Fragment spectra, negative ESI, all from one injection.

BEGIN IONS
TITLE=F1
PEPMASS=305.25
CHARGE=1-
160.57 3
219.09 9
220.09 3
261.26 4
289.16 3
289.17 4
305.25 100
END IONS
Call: Tentative composition C20H33O2-. A better scan would help confirm this. Retention 534 s.

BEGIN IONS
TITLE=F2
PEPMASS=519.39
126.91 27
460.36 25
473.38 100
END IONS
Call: Tentative composition C28H55O8-. A better scan would help confirm this. Retention 536 s.

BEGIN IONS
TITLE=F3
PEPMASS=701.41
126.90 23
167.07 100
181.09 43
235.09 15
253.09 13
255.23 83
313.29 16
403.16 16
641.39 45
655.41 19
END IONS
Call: Composition C36H61O13-; not identified further. A better scan would help confirm this. Retention 536 s.

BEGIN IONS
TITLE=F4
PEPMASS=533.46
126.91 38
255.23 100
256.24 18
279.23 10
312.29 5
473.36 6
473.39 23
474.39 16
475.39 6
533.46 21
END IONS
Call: Composition C32H62NaO4-; not identified further. Another ion of the same compound would help confirm this. The spectrum may be mixed. Retention 538 s.

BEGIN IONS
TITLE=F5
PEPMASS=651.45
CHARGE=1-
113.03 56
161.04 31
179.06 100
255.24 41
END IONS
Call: Tentative composition C37H63O9-. A better scan would help confirm this. Retention 541 s.

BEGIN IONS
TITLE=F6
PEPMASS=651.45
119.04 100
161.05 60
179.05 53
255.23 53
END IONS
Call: Tentative composition C37H63O9-. A better scan would help confirm this. Retention 543 s.

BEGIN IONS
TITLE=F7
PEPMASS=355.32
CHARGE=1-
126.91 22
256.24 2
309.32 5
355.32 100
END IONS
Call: Composition C22H43O3-; not identified further. A better scan would help confirm this. Retention 545 s.

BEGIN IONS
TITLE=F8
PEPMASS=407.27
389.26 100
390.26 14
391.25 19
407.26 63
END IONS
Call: Tentative composition C20H39O8-. A better scan would help confirm this. Retention 545 s.

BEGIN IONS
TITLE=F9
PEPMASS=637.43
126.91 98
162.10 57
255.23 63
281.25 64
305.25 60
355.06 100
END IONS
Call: Tentative composition C36H61O9-. A better scan would help confirm this. Retention 547 s.

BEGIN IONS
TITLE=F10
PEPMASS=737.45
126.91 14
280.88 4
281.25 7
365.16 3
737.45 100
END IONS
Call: Tentative composition C37H69O12S-. A better scan would help confirm this. Retention 551 s.

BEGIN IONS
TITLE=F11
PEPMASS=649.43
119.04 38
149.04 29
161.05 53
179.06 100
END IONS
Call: Composition C37H61O9-; not identified further. A better scan would help confirm this. Retention 556 s.

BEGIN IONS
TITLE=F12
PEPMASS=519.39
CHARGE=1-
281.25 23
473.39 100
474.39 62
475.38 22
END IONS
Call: Composition C28H55O8-; not identified further. A better scan would help confirm this. Retention 562 s.

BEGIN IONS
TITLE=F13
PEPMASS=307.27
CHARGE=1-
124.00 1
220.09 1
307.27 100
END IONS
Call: Tentative composition C20H35O2-. A better scan would help confirm this. Retention 563 s.

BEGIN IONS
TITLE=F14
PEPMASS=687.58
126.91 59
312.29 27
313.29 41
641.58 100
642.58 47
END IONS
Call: Tentative composition C40H79O8-. A better scan would help confirm this. Retention 564 s.

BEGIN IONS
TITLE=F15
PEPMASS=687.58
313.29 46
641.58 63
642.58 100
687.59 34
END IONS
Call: Tentative composition C40H79O8-. A better scan would help confirm this. Retention 565 s.

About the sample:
Organism: Asparagopsis taxiformis
MS platform: Bruker timsTOF
Study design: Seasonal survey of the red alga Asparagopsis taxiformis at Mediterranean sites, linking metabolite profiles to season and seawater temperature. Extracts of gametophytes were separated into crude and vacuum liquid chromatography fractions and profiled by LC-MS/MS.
Material: gametophyte thalli
Time: Winter
Sampling year: 2023
Title: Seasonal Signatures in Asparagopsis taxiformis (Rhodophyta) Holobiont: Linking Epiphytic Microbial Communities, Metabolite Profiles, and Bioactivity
